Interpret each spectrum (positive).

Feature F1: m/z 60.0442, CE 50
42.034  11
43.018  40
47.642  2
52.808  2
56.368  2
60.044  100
Tentatively Acetamide, CC(N)=O or a related isomer (C2H5NO, [M+H]+). RT = 976 s.
Possible structures for C2H5NO [M+H]+ (probability): Acetamide, CC(N)=O, p=0.48; other, p=0.52
Assigned peaks: 60.044 = C2H6NO+ (precursor); 43.018 = C2H3O+; 42.034 = C2H4N+

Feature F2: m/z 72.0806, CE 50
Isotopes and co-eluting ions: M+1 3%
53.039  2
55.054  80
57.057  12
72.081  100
Ion formula C4H10N+; adduct and structure open. Possibly formed in the source. RT = 974 s.
Assigned peaks: 72.081 = C4H10N+ (precursor); 55.054 = C4H7+

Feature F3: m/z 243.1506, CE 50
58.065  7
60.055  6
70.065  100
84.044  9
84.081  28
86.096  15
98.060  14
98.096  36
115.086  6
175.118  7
Fragments with one fitting formula: 115.086 C5H11N2O+, 98.096 C6H12N+, 98.060 C5H8NO+, 86.096 C5H12N+, 84.081 C5H10N+, 84.044 C4H6NO+, 70.065 C4H8N+, 58.065 C3H8N+. Possible markers: 86.096 (leucine or isoleucine immonium), 84.081 (lysine or pipecolate immonium), 70.065 (proline immonium). The spectrum may be mixed. RT = 974 s

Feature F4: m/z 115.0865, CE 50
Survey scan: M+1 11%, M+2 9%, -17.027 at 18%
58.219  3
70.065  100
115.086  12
Ion formula C5H11N2O+; adduct and structure open. Class: Carboxylic acids and derivatives. A better scan would help confirm this. RT = 973 s.
Possible structures (probability): Ornithine, NCCCC(N)C(=O)O as [M+H-H2O]+, p=0.30; prolinamide, NC(=O)C1CCCN1 as [M+H]+, p=0.07; 3-aminopiperidin-2-one, NC1CCCNC1=O as [M+H]+, p=0.03; other, p=0.60
Assigned peaks: 115.086 = C5H11N2O+ (precursor); 70.065 = C4H8N+

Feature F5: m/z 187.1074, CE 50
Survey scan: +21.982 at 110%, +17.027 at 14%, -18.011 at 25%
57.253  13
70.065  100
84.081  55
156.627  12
Ion formula C8H15N2O3+; adduct and structure open. RT = 972 s.
Assigned peaks: 84.081 = C5H10N+; 70.065 = C4H8N+

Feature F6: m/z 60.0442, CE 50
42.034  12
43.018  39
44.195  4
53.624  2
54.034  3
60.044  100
Ion formula C2H6NO+; adduct and structure open. Possibly formed in the source. RT = 965 s.
Assigned peaks: 60.044 = C2H6NO+ (precursor); 43.018 = C2H3O+; 42.034 = C2H4N+

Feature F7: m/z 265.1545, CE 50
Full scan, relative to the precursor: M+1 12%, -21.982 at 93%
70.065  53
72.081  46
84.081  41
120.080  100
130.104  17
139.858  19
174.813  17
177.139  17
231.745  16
C14H21N2O3+; most likely C14H20N2O3 as [M+H]+. No structure assigned. Class: Carboxylic acids and derivatives. RT = 973 s.
Possible structures for C14H20N2O3 [M+H]+ (probability): CC(C)C(NC(=O)CNCc1ccccc1)C(=O)O, p=0.13; Valylphenylalanine, CC(C)C(N)C(=O)NC(Cc1ccccc1)C(=O)O, p=0.07; Phenylalanylvaline, CC(C)C(NC(=O)C(N)Cc1ccccc1)C(=O)O, p=0.03; other, p=0.77
Assigned peaks: 177.139 = C11H17N2+; 120.080 = C8H10N+; 84.081 = C5H10N+; 72.081 = C4H10N+; 70.065 = C4H8N+

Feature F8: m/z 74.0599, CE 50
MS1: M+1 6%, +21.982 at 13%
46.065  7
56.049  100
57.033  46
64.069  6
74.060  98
Ion formula C3H8NO+; adduct and structure open. Possibly formed in the source. RT = 967 s.
Assigned peaks: 74.060 = C3H8NO+ (precursor); 57.033 = C3H5O+; 56.049 = C3H6N+; 46.065 = C2H8N+

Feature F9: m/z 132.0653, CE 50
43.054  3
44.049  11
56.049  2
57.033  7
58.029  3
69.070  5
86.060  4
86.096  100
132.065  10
Ion formula C5H10NO3+; adduct and structure open. Much of the strong signal is not assigned to this ion. The spectrum may be mixed. RT = 966 s

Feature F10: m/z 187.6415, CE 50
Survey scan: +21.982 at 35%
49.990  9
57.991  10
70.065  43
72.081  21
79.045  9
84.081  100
Unknown. RT = 970 s

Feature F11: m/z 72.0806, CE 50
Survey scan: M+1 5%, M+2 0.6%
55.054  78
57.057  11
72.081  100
Ion formula C4H10N+; adduct and structure open. RT = 969 s.
Assigned peaks: 72.081 = C4H10N+ (precursor); 55.054 = C4H7+

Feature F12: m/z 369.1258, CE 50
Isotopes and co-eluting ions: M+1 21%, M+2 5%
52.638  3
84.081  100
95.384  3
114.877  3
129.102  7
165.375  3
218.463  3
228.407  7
C12H25N4O5S2+; most likely C12H24N4O5S2 as [M+H]+. No structure assigned. RT = 976 s.
Possible structures for C12H24N4O5S2 [M+H]+ (probability): NCCCCC(N)C(=O)NC(CSSCC(N)C(=O)O)C(=O)O (in silico), p=0.23; other, p=0.77
Assigned peaks: 129.102 = C6H13N2O+; 84.081 = C5H10N+

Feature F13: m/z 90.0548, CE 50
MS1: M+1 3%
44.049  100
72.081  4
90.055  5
[M+H]+ of C3H7NO2; best candidate, uncertain: Alanine, CC(N)C(=O)O. RT = 977 s.
Possible structures for C3H7NO2 [M+H]+ (probability): Alanine, CC(N)C(=O)O, p=0.51; Sarcosine, CNCC(=O)O, p=0.13; other, p=0.36
Assigned peaks: 90.055 = C3H8NO2+ (precursor); 44.049 = C2H6N+

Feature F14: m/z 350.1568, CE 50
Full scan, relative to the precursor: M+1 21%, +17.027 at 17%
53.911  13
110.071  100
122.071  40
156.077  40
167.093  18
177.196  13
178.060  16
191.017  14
Tentatively NCC(=O)NC(Cc1cnc[nH]1)C(=O)NC(Cc1cnc[nH]1)C(=O)O or a related isomer (C14H19N7O4, [M+H]+). RT = 976 s.
Possible structures for C14H19N7O4 [M+H]+ (probability): NCC(=O)NC(Cc1cnc[nH]1)C(=O)NC(Cc1cnc[nH]1)C(=O)O, p=0.26; NC(Cc1cnc[nH]1)C(=O)NCC(=O)NC(Cc1cnc[nH]1)C(=O)O, p=0.14; other, p=0.60
Assigned peaks: 178.060 = C8H8N3O2+; 167.093 = C7H11N4O+; 156.077 = C6H10N3O2+; 122.071 = C6H8N3+; 110.071 = C5H8N3+

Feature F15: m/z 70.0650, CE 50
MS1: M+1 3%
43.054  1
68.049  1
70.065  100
Ion formula C4H8N+; adduct and structure open. RT = 969 s.
Assigned peaks: 70.065 = C4H8N+ (precursor); 43.054 = C3H7+

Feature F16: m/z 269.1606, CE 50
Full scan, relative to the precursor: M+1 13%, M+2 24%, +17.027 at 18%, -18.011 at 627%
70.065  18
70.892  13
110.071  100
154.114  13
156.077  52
C12H21N4O3+; most likely C12H20N4O3 as [M+H]+. No structure assigned. RT = 972 s.
Possible structures for C12H20N4O3 [M+H]+ (probability): Histidinyl-Leucine, CC(C)CC(NC(=O)C(N)Cc1c[nH]cn1)C(=O)O, p=0.15; other, p=0.85
Assigned peaks: 156.077 = C6H10N3O2+; 110.071 = C5H8N3+; 70.065 = C4H8N+

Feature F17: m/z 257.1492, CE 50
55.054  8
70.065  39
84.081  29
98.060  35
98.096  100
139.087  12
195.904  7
C12H21N2O4+; most likely C12H20N2O4 as [M+H]+. No structure assigned. The spectrum may be mixed. RT = 969 s.
Possible structures for C12H20N2O4 [M+H]+ (probability): CCC(C)C(NC(=O)CN1CCCC1=O)C(=O)O, p=0.10; CC(C)CC(NC(=O)C1CCCN1C=O)C(=O)O (in silico), p=0.06; CCC(C)C(NC(=O)C1CCCN1C=O)C(=O)O (in silico), p=0.05; CC(C)CC(NC(=O)CN1CCCC1=O)C(=O)O, p=0.03; other, p=0.76
Assigned peaks: 139.087 = C7H11N2O+; 98.096 = C6H12N+; 98.060 = C5H8NO+; 84.081 = C5H10N+; 70.065 = C4H8N+; 55.054 = C4H7+

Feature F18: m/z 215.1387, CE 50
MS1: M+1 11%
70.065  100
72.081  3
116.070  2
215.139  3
Likely H-Pro-Val-OH, CC(C)C(NC(=O)C1CCCN1)C(=O)O or a close isomer (C10H18N2O3, [M+H]+). RT = 968 s.
Possible structures for C10H18N2O3 [M+H]+ (probability): H-Pro-Val-OH, CC(C)C(NC(=O)C1CCCN1)C(=O)O, p=0.78; other, p=0.22
Assigned peaks: 215.139 = C10H19N2O3+ (precursor); 70.065 = C4H8N+

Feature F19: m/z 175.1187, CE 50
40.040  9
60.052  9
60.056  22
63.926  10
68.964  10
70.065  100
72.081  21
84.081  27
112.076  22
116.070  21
Likely Arginine, NC(N)=NCCCC(N)C(=O)O (C6H14N4O2, [M+H]+). Class: Carboxylic acids and derivatives. RT = 974 s.
Possible structures for C6H14N4O2 [M+H]+ (probability): Arginine, NC(N)=NCCCC(N)C(=O)O, p=0.73; other, p=0.27
Assigned peaks: 116.070 = C5H10NO2+ (*CCCC(N)C(=O)O); 84.081 = C5H10N+; 72.081 = C4H10N+; 70.065 = C4H8N+

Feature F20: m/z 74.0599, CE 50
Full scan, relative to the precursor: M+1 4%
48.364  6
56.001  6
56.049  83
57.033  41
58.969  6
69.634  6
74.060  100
Ion formula C3H8NO+; adduct and structure open. Possibly formed in the source. RT = 972 s.
Assigned peaks: 74.060 = C3H8NO+ (precursor); 57.033 = C3H5O+; 56.049 = C3H6N+

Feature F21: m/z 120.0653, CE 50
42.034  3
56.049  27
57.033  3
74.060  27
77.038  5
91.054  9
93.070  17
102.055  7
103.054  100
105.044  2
Ion formula C4H10NO3+; adduct and structure open. The spectrum may be mixed. RT = 971 s

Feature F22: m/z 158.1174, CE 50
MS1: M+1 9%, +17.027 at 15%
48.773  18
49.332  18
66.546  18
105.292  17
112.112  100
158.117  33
Ion formula C8H16NO2+; adduct and structure open. Class: Carboxylic acids and derivatives. A better scan would help confirm this. RT = 973 s.
Assigned peaks: 158.117 = C8H16NO2+ (precursor); 112.112 = C7H14N+

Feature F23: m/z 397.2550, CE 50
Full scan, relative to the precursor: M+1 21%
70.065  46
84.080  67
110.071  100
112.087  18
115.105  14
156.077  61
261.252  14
Tentatively leucylhistidyllysine, CC(C)CC(N)C(=O)NC(Cc1cnc[nH]1)C(=O)NC(CCCCN)C(=O)O or a related isomer (C18H32N6O4, [M+H]+). RT = 966 s.
Assigned peaks: 156.077 = C6H10N3O2+; 112.087 = C5H10N3+; 110.071 = C5H8N3+; 84.080 = C5H10N+; 70.065 = C4H8N+

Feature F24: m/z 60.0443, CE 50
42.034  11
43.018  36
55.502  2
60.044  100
Tentatively Acetamide, CC(N)=O or a related isomer (C2H5NO, [M+H]+). Class: Carboximidic acids and derivatives. RT = 971 s.
Possible structures for C2H5NO [M+H]+ (probability): Acetamide, CC(N)=O, p=0.48; other, p=0.52
Assigned peaks: 60.044 = C2H6NO+ (precursor); 43.018 = C2H3O+; 42.034 = C2H4N+

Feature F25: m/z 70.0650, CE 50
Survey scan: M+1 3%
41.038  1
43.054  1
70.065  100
Ion formula C4H8N+; adduct and structure open. Possibly formed in the source. RT = 974 s.
Assigned peaks: 70.065 = C4H8N+ (precursor); 43.054 = C3H7+; 41.038 = C3H5+

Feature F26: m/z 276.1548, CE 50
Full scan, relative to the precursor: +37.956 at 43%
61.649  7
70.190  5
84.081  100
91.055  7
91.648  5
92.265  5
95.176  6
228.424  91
Best ion formula, uncertain: C11H22N3O5+. A better scan would help confirm this. RT = 965 s.
Assigned peaks: 91.055 = C7H7+; 84.081 = C5H10N+

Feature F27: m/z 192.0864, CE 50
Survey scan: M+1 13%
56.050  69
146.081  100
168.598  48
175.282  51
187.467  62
C7H14NO5+; most likely C7H13NO5 as [M+H]+. No structure assigned. RT = 967 s.
Assigned peaks: 146.081 = C6H12NO3+; 56.050 = C3H6N+

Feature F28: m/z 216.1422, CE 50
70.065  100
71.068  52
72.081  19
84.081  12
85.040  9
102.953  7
Likely H-Pro-Val-OH, CC(C)C(NC(=O)C1CCCN1)C(=O)O or a close isomer (C10H18N2O3, [M+H]+). The selected precursor is its M+1 isotope peak. RT = 970 s

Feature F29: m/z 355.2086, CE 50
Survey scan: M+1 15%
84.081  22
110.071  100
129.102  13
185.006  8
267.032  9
Tentatively CC(NC(=O)C(CCCCN)NC(=O)C(N)Cc1cnc[nH]1)C(=O)O or a related isomer (C15H26N6O4, [M+H]+). RT = 973 s.
Possible structures for C15H26N6O4 [M+H]+ (probability): CC(NC(=O)C(CCCCN)NC(=O)C(N)Cc1cnc[nH]1)C(=O)O, p=0.12; other, p=0.88
Assigned peaks: 129.102 = C6H13N2O+; 110.071 = C5H8N3+; 84.081 = C5H10N+

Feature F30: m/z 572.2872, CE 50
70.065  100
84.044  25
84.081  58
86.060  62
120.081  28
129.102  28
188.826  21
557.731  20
Fragments with one fitting formula: 129.102 C6H13N2O+, 120.081 C8H10N+, 86.060 C4H8NO+, 84.081 C5H10N+, 84.044 C4H6NO+, 70.065 C4H8N+. Possible markers: 120.081 (phenylalanine immonium), 84.081 (lysine or pipecolate immonium), 84.044 (glutamate or glutamine fragment). The spectrum may be mixed. RT = 968 s

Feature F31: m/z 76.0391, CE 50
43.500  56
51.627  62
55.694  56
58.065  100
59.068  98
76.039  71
Best ion formula, uncertain: C2H6NO2+. Much of the strong signal is not assigned to this ion. RT = 970 s

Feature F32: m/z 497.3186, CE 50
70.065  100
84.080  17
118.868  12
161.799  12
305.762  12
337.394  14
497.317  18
Tentatively NCCCCC(NC(=O)C1CCCN1C(=O)C(N)CCCN=C(N)N)C(=O)N1CCCC1C(=O)O or a related isomer (C22H40N8O5, [M+H]+). A better scan would help confirm this. RT = 966 s.
Possible structures for C22H40N8O5 [M+H]+ (probability): NCCCCC(NC(=O)C1CCCN1C(=O)C(N)CCCN=C(N)N)C(=O)N1CCCC1C(=O)O, p=0.27; Postin, N=C(N)NCCCC(NC(=O)C(CCCCN)NC(=O)C1CCCN1C(=O)C1CCCN1)C(=O)O, p=0.05; other, p=0.68
Assigned peaks: 497.317 = C22H41N8O5+ (precursor); 84.080 = C5H10N+; 70.065 = C4H8N+

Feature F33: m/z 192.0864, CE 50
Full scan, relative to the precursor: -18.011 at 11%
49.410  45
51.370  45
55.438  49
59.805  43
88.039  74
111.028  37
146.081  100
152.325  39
C7H14NO5+; most likely C7H13NO5 as [M+H]+. No structure assigned. Much of the strong signal is not assigned to this ion. RT = 972 s

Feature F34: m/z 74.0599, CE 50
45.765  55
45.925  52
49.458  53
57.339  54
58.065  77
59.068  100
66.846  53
Ion formula C3H8NO+; adduct and structure open. A better scan would help confirm this. Much of the strong signal is not assigned to this ion. RT = 975 s

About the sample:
Species: Escherichia coli
Instrument: Thermo Orbitrap Exploris 240
Sample: treatment: untreated growth control; time: 4 h; material: culture supernatant; strain: clinical isolate
Data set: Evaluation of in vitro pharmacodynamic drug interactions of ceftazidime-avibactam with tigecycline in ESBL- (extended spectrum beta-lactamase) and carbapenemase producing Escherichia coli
